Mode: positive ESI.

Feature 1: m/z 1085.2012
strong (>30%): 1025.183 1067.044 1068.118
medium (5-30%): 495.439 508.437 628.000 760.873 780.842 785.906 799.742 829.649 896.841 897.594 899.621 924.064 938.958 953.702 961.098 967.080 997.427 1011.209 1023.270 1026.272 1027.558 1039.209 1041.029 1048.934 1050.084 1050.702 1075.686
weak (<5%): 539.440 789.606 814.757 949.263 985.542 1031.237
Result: Losses from the precursor: C2H4O2 to 1025.183, C2H2O3 to 1011.209. No confident formula. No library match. Retention time: 79.6 min.

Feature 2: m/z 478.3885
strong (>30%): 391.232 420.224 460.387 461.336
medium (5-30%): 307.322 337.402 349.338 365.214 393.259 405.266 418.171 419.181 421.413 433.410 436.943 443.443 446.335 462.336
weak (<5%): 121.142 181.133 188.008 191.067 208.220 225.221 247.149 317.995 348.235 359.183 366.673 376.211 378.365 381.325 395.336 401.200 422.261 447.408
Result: Ion formula probably C29H52NO4+. Some main peaks are unassigned, so the spectrum may be mixed. Retention time: 80.0 min.

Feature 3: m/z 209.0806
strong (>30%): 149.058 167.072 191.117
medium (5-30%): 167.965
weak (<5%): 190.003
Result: C11H13O4+; most likely C11H12O4 as [M+H]+. No structure assigned. Some main peaks are unassigned, so the spectrum may be mixed. Retention time: 79.9 min.

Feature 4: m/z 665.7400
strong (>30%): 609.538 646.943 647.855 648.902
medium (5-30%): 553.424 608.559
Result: Likely inorganic or metal-containing ion. Confidence 0.80. Retention time: 79.0 min.

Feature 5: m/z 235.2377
strong (>30%): 118.123 [C6H16NO+]
weak (<5%): 132.138
Result: Ion formula probably C12H31N2O2+. Confidence 0.81. Retention time: 78.7 min.

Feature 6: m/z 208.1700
strong (>30%): 208.169 [precursor]
weak (<5%): 166.123 [C10H16NO+ (C3H6 lost)] 190.158 [C13H20N+ (H2O lost)]
Result: C13H22NO+; most likely C13H21NO as [M+H]+. No structure assigned. Confidence 0.84. Retention time: 79.9 min.

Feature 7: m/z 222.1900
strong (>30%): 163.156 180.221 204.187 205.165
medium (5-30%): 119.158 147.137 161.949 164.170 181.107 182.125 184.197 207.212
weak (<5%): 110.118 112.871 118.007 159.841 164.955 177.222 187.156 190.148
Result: Losses from the precursor: NH3 to 205.165. No confident formula. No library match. Retention time: 80.2 min.

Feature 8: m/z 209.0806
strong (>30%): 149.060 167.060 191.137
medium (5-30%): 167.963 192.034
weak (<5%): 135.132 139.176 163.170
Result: Ion formula probably C11H13O4+. Some main peaks are unassigned, so the spectrum may be mixed. Retention time: 78.7 min.

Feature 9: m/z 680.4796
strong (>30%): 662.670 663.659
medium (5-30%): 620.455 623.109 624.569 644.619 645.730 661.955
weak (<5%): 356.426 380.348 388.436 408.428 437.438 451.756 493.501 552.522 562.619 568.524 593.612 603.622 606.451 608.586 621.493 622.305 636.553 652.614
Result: Ion formula probably C42H67NO4P+. Another ion of the same compound would help confirm this. Retention time: 78.1 min.

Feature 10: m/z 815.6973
strong (>30%): 184.015 [C7H7NO3P+] 797.844
weak (<5%): 184.983 755.735 757.602
Result: Tentatively the lipid SM 42:1;O2 (C47H96N2O6P, [M]+). Confidence 0.61. Retention time: 80.0 min.

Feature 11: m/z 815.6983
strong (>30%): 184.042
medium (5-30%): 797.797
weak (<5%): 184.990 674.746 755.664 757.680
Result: Ion formula probably C47H96N2O6P+. A better scan would help confirm this. Some main peaks are unassigned, so the spectrum may be mixed. Retention time: 78.9 min.

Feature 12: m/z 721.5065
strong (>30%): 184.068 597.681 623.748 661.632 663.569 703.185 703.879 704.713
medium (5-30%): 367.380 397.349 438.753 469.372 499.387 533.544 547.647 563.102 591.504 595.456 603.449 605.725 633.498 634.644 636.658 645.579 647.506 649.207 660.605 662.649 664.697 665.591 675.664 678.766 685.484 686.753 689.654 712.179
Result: Losses from the precursor: 2 H2O to 685.484, C2H2O3 to 647.506. No confident formula. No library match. Retention time: 79.9 min.

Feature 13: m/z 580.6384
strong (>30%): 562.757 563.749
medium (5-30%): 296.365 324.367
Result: Ion formula probably C39H82NO+. Retention time: 78.2 min.

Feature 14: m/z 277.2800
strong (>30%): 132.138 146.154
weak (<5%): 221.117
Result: No confident formula. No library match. Retention time: 79.2 min.

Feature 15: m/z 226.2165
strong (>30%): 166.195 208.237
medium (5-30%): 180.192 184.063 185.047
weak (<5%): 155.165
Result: Composition C14H28NO+; not identified further. A better scan would help confirm this. Some main peaks are unassigned, so the spectrum may be mixed. Retention time: 78.0 min.

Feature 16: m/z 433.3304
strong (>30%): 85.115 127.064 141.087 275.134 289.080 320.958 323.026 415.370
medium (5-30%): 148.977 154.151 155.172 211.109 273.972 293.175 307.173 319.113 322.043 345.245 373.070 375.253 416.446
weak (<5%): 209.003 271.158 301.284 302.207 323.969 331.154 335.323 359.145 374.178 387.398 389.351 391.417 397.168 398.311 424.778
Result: Ion formula probably C27H45O4+. Some main peaks are unassigned, so the spectrum may be mixed. Retention time: 80.3 min.

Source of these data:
Organism: Mus musculus; MERS coronavirus
MS platform: LTQ Orbitrap Velos
Sample metadata: treatment: icMERS-CoV MA1 infection, 5x10^6 pfu; time: day 7; material: lung; dose: 5x10^6 pfu; method: lipidomics LC-MS/MS positive mode, LTQ Orbitrap Velos, HSS T3; strain: C57BL/6J-hDPP4
Dataset: Mouse lung lipidome response to an icMERS coronavirus MM001
Tags: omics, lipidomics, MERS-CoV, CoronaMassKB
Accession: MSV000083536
